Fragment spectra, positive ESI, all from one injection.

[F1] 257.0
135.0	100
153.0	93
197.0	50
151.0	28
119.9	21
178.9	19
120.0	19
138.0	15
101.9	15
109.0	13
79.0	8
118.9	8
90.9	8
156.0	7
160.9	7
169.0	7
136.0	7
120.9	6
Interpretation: Likely inorganic or metal-containing ion. This scan alone may not settle the call. RT 2.4 min.

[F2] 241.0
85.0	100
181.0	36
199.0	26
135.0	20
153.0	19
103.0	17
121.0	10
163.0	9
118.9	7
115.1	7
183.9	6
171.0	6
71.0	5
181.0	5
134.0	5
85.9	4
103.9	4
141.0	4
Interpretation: Likely inorganic or metal-containing ion. RT 2.8 min.

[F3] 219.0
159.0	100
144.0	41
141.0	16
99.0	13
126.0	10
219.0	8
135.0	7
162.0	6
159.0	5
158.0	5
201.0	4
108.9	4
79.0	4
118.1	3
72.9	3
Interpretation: Likely inorganic or metal-containing ion. This scan alone may not settle the call. RT 1.5 min.

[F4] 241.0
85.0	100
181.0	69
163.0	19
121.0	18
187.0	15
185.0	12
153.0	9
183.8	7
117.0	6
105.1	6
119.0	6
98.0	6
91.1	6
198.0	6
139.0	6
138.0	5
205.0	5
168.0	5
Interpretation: Likely inorganic or metal-containing ion. This scan alone may not settle the call. RT 2.4 min.

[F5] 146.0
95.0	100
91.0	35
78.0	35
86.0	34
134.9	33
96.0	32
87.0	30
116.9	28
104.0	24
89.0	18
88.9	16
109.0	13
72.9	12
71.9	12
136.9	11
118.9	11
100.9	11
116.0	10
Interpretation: Likely inorganic or metal-containing ion. This scan alone may not settle the call. RT 2.3 min.

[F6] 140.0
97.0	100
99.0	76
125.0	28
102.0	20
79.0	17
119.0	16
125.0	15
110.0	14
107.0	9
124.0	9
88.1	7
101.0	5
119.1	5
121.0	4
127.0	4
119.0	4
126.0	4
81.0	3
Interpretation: Ion formula probably C2H7NO4P+. This scan alone may not settle the call. RT 0.6 min.

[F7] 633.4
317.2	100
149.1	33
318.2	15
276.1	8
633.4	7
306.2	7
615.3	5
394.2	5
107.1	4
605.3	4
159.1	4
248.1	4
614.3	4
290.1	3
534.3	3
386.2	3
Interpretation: Ion formula probably C40H57O6+. This ion alone may not settle the call. RT 3.7 min.

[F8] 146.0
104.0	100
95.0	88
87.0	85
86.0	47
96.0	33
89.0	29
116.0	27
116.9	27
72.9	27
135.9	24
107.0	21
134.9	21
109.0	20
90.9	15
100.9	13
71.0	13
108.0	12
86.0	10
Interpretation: Likely inorganic or metal-containing ion. This scan alone may not settle the call. RT 1.6 min.

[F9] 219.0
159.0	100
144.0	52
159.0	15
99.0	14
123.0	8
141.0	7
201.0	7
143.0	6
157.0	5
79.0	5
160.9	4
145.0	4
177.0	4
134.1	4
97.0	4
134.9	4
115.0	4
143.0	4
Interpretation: Likely inorganic or metal-containing ion. This scan alone may not settle the call. RT 2.1 min.

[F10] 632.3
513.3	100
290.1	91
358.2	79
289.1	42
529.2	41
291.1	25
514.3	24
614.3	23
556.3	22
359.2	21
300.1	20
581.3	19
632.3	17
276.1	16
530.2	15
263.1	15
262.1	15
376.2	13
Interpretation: Ion formula probably C37H46NO8+. This scan alone may not settle the call. RT 3.6 min.

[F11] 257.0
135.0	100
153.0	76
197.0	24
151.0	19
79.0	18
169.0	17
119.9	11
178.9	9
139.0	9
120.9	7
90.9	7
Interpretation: Likely inorganic or metal-containing ion. RT 0.6 min.

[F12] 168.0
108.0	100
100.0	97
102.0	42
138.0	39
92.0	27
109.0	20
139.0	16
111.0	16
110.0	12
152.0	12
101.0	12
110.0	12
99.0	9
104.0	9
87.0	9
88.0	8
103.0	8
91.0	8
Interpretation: Probably not a sample metabolite as such: magnesium adduct ion, MgC5H8N2OS+. RT 0.7 min.

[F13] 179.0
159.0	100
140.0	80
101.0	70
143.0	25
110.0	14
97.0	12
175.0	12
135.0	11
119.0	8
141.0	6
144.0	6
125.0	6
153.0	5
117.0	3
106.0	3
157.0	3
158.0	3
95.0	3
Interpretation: Composition C4H12NaO2S2+; not identified further. This ion alone may not settle the call. RT 0.6 min.

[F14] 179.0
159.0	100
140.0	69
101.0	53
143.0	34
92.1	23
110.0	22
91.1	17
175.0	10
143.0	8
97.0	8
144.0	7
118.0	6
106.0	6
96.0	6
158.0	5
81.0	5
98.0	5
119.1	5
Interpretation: Ion formula probably C4H12NaO2S2+. This scan alone may not settle the call. RT 1.6 min.

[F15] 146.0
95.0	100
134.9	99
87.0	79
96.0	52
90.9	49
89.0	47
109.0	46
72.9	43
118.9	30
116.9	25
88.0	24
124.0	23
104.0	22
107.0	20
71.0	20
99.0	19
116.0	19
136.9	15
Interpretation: Likely inorganic or metal-containing ion. This scan alone may not settle the call. RT 1.1 min.

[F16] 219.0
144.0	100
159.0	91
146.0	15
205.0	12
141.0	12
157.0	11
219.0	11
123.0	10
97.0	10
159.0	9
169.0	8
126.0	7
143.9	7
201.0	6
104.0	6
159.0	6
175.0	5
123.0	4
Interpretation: Likely inorganic or metal-containing ion. This scan alone may not settle the call. RT 0.7 min.

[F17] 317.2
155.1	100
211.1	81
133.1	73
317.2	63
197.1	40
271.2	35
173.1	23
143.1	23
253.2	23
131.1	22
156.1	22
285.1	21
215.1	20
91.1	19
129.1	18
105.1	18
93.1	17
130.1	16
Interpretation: Composition C20H29O3+; not identified further. RT 3.5 min.

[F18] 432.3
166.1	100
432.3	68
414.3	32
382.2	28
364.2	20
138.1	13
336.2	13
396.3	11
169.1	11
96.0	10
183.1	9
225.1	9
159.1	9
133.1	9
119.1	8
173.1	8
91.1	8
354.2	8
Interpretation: Ion formula probably C25H38NO5+. RT 3.6 min.

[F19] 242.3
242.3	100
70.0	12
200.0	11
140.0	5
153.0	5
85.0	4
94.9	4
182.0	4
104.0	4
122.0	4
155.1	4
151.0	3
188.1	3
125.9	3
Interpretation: Ion formula probably C16H36N+. This scan alone may not settle the call. RT 3.8 min.

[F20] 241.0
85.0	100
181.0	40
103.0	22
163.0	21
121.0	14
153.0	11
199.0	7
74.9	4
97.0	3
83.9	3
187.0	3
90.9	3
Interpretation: Likely inorganic or metal-containing ion. RT 0.7 min.

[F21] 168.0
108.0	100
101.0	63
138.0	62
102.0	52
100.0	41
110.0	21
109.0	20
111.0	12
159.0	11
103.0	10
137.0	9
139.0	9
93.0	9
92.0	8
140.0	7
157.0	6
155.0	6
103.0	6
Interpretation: Probably not a sample metabolite as such: magnesium adduct ion, MgC5H8N2OS+. RT 1.7 min.

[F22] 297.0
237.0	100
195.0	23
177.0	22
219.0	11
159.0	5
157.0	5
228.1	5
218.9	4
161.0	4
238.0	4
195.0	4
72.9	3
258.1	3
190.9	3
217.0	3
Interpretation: Likely inorganic or metal-containing ion. RT 0.9 min.

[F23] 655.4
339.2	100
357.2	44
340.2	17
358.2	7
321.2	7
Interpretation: Ion formula probably C40H56NaO6+. RT 3.7 min.

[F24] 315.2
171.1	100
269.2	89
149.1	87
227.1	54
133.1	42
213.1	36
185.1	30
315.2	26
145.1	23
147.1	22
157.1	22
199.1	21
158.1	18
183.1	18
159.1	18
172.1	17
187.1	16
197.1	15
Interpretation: Probably not a sample metabolite as such: calcium adduct ion, CaC16H34NCl+. RT 3.1 min.

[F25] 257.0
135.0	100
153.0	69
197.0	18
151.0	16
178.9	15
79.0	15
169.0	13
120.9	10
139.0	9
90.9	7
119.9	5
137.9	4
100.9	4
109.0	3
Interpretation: Likely inorganic or metal-containing ion. RT 1.3 min.

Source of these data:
Mass spectrometer: Maxis II HD Bruker q-TOF
Preparation in this study: Pooled natural product standards from 96-well plates; single LC method for both polarities; Maxis II HD Bruker q-TOF, positive ESI, data-dependent MS/MS.
Run type: standard
Project: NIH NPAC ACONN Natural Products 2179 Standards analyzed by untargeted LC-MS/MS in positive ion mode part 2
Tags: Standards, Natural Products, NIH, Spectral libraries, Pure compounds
